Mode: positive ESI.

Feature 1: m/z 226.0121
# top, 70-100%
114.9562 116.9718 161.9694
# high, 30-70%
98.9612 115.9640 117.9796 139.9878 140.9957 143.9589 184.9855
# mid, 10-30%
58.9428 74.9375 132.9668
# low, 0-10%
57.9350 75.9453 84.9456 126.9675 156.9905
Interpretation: Reads as inorganic or metal-containing ion. Estimated probability 0.80. RT 335 s.

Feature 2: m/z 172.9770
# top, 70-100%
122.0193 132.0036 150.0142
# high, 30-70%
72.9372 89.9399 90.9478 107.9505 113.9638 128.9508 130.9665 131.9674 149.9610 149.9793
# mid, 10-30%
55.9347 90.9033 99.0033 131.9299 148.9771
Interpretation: Reads as inorganic or metal-containing ion. Estimated probability 0.80. RT 377 s.

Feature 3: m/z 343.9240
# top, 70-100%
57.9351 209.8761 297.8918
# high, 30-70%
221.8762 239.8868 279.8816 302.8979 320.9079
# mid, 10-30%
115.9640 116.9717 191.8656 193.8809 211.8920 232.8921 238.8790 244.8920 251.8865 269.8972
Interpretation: Reads as inorganic or metal-containing ion. Estimated probability 0.80. RT 337 s.

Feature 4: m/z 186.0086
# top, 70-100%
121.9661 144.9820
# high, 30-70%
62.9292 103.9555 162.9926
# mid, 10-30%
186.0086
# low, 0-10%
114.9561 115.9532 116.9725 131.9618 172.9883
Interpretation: Reads as inorganic or metal-containing ion. Estimated probability 0.80. RT 333 s.

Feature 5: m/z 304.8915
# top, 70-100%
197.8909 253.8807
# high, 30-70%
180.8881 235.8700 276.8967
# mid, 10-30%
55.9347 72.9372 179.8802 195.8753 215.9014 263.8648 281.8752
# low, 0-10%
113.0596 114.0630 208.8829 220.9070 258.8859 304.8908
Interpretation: Reads as inorganic or metal-containing ion. Estimated probability 0.80. RT 379 s.

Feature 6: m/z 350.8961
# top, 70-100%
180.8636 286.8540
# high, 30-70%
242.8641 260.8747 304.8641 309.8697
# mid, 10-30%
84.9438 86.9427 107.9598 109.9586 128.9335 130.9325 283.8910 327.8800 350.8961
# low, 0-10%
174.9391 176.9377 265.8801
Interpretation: Reads as inorganic or metal-containing ion. Estimated probability 0.80. RT 343 s.

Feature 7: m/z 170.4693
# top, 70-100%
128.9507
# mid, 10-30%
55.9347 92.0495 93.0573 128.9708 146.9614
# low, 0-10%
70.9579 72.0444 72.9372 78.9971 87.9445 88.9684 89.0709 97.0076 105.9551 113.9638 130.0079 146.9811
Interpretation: Reads as inorganic or metal-containing ion. Estimated probability 0.80. RT 369 s.

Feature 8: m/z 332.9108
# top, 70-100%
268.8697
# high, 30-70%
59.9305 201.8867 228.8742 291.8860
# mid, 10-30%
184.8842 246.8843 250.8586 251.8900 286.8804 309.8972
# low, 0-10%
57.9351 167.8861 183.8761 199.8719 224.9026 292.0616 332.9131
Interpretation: Reads as inorganic or metal-containing ion. Estimated probability 0.80. RT 339 s.

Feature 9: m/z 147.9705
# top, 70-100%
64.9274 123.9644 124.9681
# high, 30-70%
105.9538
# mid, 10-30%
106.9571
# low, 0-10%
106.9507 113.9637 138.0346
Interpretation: Reads as inorganic or metal-containing ion. Estimated probability 0.80. RT 358 s.

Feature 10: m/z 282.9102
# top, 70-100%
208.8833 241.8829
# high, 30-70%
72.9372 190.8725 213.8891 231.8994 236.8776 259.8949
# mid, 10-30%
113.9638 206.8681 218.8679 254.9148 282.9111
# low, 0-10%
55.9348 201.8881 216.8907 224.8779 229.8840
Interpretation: Reads as inorganic or metal-containing ion. Estimated probability 0.80. RT 378 s.

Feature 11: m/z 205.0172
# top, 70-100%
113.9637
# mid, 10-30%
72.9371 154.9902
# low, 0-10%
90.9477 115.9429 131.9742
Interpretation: Reads as inorganic or metal-containing ion. Estimated probability 0.80. RT 344 s.

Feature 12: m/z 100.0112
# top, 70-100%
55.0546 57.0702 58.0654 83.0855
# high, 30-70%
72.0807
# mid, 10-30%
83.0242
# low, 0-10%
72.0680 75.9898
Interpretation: No annotation. RT 336 s.

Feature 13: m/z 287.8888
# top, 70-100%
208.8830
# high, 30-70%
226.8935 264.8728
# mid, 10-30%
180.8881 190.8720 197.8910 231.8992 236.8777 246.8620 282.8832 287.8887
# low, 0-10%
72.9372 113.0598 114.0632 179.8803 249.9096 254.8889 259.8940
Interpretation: Reads as inorganic or metal-containing ion. Estimated probability 0.80. RT 350 s.

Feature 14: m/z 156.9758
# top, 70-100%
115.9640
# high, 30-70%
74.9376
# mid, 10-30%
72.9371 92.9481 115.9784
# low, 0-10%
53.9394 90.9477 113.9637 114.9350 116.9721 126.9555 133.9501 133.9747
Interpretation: Reads as inorganic or metal-containing ion. Estimated probability 0.80. RT 359 s.

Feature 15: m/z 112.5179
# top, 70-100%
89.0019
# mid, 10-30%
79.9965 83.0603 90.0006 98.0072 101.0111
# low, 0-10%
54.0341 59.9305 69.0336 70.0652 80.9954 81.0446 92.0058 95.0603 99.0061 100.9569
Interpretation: No confident match or formula. RT 335 s.

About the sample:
Acquired on: Q Exactive
This injection: method: Q Exactive, positive mode, ddMS2; run type: blank
Study: Mice GIMap Oesophagus Positive
